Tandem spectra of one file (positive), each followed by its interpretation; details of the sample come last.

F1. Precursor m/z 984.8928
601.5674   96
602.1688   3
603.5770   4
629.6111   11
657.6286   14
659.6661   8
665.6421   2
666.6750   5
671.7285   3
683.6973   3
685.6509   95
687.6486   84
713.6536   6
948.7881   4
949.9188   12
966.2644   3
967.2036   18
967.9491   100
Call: Composition C63H118NO6+; not identified further. RT = 1781 s

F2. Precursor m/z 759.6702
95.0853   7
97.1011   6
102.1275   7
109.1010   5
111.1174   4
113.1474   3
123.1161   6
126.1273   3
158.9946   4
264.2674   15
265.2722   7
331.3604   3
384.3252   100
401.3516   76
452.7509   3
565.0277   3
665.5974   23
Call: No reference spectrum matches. Ranked ion formulas (unconfirmed): C44H92N2O5P+ (78% of fragment height); C51H87N2O2+ (75% of fragment height). By mass alone: 123.1161 C9H15+, 102.1275 C6H16N+, 97.1011 C7H13+, 95.0853 C7H11+. RT = 1779 s

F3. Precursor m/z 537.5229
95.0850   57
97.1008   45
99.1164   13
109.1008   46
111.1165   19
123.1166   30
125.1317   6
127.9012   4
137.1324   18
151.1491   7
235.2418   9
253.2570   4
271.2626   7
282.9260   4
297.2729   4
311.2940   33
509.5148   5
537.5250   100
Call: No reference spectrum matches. Ranked ion formulas (unconfirmed): C35H69O3+ (73% of fragment height). The first would be C35H68O3 as [M+H]+. Under C35H69O3+: peaks explained: 311.2940 C20H39O2+, 271.2626 C17H35O2+, 235.2418 C17H31+, 137.1324 C10H17+, 125.1317 C9H17+, 123.1166 C9H15+, 111.1165 C8H15+, 109.1008 C8H13+, 99.1164 C7H15+, 97.1008 C7H13+, 95.0850 C7H11+. RT = 1790 s

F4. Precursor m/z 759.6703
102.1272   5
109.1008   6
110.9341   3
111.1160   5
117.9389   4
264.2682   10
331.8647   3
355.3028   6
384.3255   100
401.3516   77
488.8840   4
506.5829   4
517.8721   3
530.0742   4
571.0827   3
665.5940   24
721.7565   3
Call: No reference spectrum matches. Ranked ion formulas (unconfirmed): C51H87N2O2+ (64% of fragment height). By mass alone: 111.1160 C8H15+, 109.1008 C8H13+, 102.1272 C6H16N+. RT = 1788 s

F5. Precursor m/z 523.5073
93.9153   7
95.0850   61 <C7H11+>
97.1007   28 <C7H13+>
99.1164   14 <C7H15+>
109.1008   48 <C8H13+>
111.1164   19 <C8H15+>
123.1165   27 <C9H15+>
137.1323   14 <C10H17+>
151.1494   7
196.8069   6
197.8723   7
239.2362   19 <C16H31O+>
257.2460   13 <C16H33O2+>
297.2789   26 <C19H37O2+>
320.2864   7
339.0696   6
417.5079   7
523.5098   100 <precursor>
Call: Tentative composition C34H67O3+. A better scan would help confirm this. Estimated probability 0.78. RT = 1786 s

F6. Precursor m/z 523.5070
95.0849   20 <C7H11+>
97.1007   16 <C7H13+>
99.1163   8 <C7H15+>
109.1007   16 <C8H13+>
111.1164   10 <C8H15+>
113.1317   3 <C8H17+>
123.1162   10 <C9H15+>
125.1326   3 <C9H17+>
127.1470   2 <C9H19+>
137.1319   8 <C10H17+>
151.1479   4 <C11H19+>
176.1653   2
239.2363   9 <C16H31O+>
257.2458   5 <C16H33O2+>
283.2642   2
297.2778   16 <C19H37O2+>
313.9129   2
523.5084   100 <precursor>
Call: Tentative composition C34H67O3+. A better scan would help confirm this. Estimated probability 0.75. RT = 1778 s

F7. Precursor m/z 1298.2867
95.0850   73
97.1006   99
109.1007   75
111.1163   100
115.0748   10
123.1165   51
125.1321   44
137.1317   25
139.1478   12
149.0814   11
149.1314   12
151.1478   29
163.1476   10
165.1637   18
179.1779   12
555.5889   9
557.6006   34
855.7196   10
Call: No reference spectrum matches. Formula: undetermined. By mass alone: 165.1637 C12H21+, 163.1476 C12H19+, 151.1478 C11H19+, 149.1314 C11H17+, 139.1478 C10H19+, 137.1317 C10H17+, 125.1321 C9H17+, 123.1165 C9H15+, 111.1163 C8H15+, 109.1007 C8H13+, 97.1006 C7H13+, 95.0850 C7H11+. RT = 1794 s

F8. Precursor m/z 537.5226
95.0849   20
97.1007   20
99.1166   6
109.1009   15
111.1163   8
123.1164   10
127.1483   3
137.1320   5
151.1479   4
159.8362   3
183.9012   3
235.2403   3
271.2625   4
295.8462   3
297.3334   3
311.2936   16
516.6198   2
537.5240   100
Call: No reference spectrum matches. Ranked ion formulas (unconfirmed): C35H69O3+ (76% of fragment height). The first would be C35H68O3 as [M+H]+. Under C35H69O3+: assigned ions: 311.2936 C20H39O2+, 271.2625 C17H35O2+, 235.2403 C17H31+, 151.1479 C11H19+, 137.1320 C10H17+, 127.1483 C9H19+, 123.1164 C9H15+, 111.1163 C8H15+, 109.1009 C8H13+, 99.1166 C7H15+, 97.1007 C7H13+, 95.0849 C7H11+. RT = 1797 s

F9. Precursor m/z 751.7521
95.0848   41 <C7H11+>
127.0330   16
135.1162   15 <C10H15+>
213.7953   20
313.2739   19 <C19H37O3+>
342.4123   17
418.0035   16
428.7857   16
482.1450   19
483.3421   19
512.6985   18
523.5097   100 <C34H67O3+>
541.8299   16
629.6943   16 <C45H89+>
Call: Tentative composition C49H99O4+. A better scan would help confirm this. Estimated probability 0.70. RT = 1779 s

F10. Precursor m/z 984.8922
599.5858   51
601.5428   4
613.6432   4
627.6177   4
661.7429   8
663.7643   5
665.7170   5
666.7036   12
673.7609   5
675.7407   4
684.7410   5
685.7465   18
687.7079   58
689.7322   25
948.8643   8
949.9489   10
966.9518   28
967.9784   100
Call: Tentative composition C63H118NO6+. RT = 1798 s

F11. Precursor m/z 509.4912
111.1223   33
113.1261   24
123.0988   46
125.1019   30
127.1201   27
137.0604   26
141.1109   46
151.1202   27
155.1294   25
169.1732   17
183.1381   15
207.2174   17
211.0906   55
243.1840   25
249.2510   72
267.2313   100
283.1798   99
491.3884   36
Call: Tentative composition C33H65O3+. A better scan would help confirm this. Some main peaks are unassigned, so the spectrum may be mixed. RT = 1778 s

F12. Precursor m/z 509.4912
95.0850   20 <C7H11+>
97.1006   18 <C7H13+>
99.1163   7 <C7H15+>
109.1008   13 <C8H13+>
111.1163   13 <C8H15+>
113.1320   5 <C8H17+>
123.1164   12 <C9H15+>
125.1323   7 <C9H17+>
127.1475   4 <C9H19+>
137.1323   9 <C10H17+>
141.1638   3 <C10H21+>
151.1478   6 <C11H19+>
155.1791   3 <C11H23+>
207.2108   5 <C15H27+>
225.2218   5
243.2305   6 <C15H31O2+>
283.2624   17 <C18H35O2+>
509.4919   100 <precursor>
Call: Tentative composition C33H65O3+. Estimated probability 0.66. RT = 1778 s

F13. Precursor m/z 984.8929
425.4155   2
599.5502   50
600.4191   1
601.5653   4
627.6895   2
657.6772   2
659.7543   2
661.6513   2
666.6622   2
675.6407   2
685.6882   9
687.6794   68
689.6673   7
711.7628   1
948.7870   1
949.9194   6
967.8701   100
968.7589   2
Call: Tentative composition C63H118NO6+. RT = 1790 s

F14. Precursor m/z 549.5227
93.0695   9 <C7H9+>
95.0850   57 <C7H11+>
97.1007   100 <C7H13+>
107.0850   11 <C8H11+>
109.1007   38 <C8H13+>
111.1164   51 <C8H15+>
121.1008   25 <C9H13+>
123.1164   24 <C9H15+>
125.1322   7 <C9H17+>
135.1165   26 <C10H15+>
137.1326   10 <C10H17+>
149.1322   13 <C11H17+>
225.2207   9 <C15H29O+>
239.2364   9 <C16H31O+>
265.2519   11 <C18H33O+>
291.1589   7
323.2942   9 <C21H39O2+>
357.2054   35
Call: Tentative composition C36H69O3+. Estimated probability 0.54. RT = 1776 s

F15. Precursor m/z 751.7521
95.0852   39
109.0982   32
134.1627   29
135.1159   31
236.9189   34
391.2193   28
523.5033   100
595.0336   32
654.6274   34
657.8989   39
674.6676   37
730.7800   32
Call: Tentative composition C49H99O4+. A better scan would help confirm this. RT = 1787 s

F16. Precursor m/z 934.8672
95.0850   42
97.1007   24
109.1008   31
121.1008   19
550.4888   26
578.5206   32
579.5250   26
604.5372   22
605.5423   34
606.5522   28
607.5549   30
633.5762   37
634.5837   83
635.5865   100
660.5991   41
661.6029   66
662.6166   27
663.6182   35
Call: Composition C59H114NO6+; not identified further. The selected precursor is its M+2 isotope peak. RT = 1775 s

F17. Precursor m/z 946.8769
563.6021   10
575.5946   9
577.5803   31
589.5836   12
603.6262   29
605.6412   8
617.6232   19 <C42H81O2+>
619.6449   27
631.6417   14
633.6598   33
645.6902   10 <C45H89O+>
647.6568   100
659.6642   16
661.6810   22 <C45H89O2+>
673.7046   33
675.6225   18
687.6862   12
929.9395   29
Call: Tentative composition C60H116NO6+. Estimated probability 0.88. RT = 1797 s

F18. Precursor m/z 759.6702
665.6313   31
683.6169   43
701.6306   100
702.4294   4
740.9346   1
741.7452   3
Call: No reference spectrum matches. Ranked ion formulas (unconfirmed): C44H92N2O5P+ (82% of fragment height). RT = 1779 s

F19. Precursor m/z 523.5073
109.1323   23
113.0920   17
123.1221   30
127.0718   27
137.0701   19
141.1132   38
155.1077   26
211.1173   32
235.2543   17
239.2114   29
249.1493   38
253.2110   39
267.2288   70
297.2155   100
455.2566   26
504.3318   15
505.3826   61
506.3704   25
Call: Tentative composition C34H67O3+. A better scan would help confirm this. RT = 1786 s

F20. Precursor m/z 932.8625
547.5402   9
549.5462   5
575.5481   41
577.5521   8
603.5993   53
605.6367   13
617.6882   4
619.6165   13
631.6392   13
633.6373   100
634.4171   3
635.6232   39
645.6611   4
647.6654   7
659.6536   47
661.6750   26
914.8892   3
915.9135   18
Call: Tentative composition C59H114NO6+. RT = 1786 s

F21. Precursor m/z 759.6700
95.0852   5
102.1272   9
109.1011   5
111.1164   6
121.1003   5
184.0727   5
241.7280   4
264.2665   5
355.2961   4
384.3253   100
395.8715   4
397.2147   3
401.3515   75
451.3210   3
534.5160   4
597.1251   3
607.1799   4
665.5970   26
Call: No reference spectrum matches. Formula: undetermined. By mass alone: 111.1164 C8H15+, 109.1011 C8H13+, 102.1272 C6H16N+. RT = 1795 s

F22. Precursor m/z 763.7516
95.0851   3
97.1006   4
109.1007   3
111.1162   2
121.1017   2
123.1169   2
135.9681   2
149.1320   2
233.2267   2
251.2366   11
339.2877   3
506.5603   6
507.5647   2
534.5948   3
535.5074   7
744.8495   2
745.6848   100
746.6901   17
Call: Tentative composition C50H99O4+. A better scan would help confirm this. RT = 1774 s

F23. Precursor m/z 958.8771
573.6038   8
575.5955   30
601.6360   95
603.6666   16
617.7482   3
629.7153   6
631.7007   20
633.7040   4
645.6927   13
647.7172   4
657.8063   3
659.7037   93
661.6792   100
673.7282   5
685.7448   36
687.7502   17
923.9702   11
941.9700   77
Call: Tentative composition C61H116NO6+. RT = 1784 s

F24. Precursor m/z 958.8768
547.6069   4
575.5356   28 <C38H71O3+>
577.6393   1
589.5392   2
603.5693   41 <C40H75O3+>
631.5926   45
632.2634   2
645.6426   4
657.6237   2
659.6301   100 <C44H83O3+>
660.3447   3
661.6816   10 <C45H89O2+>
673.6484   2
685.6613   19
687.6658   28 <C46H87O3+>
923.9949   4
941.8501   41 <C61H113O6+ (loss of NH3)>
958.8834   2 <precursor>
Call: Tentative composition C61H116NO6+. RT = 1775 s

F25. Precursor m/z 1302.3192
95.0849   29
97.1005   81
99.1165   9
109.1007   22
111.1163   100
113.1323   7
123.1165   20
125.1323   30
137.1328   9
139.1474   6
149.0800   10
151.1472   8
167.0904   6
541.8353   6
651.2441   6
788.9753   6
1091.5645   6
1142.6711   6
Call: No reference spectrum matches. Formula: undetermined. By mass alone: 151.1472 C11H19+, 139.1474 C10H19+, 137.1328 C10H17+, 125.1323 C9H17+, 123.1165 C9H15+, 113.1323 C8H17+, 111.1163 C8H15+, 109.1007 C8H13+, 99.1165 C7H15+, 97.1005 C7H13+, 95.0849 C7H11+. RT = 1786 s

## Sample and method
Source given for the study: soil microbial community
Instrument: LTQ Orbitrap Velos Pro
Preparation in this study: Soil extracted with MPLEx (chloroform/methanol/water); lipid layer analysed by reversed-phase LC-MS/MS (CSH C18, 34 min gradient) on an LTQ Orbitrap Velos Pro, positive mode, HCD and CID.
Material: arid grassland soil
Time: 0 min after wet-up
Method: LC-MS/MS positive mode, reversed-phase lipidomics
Treatment: dry soil, no rewetting
Project: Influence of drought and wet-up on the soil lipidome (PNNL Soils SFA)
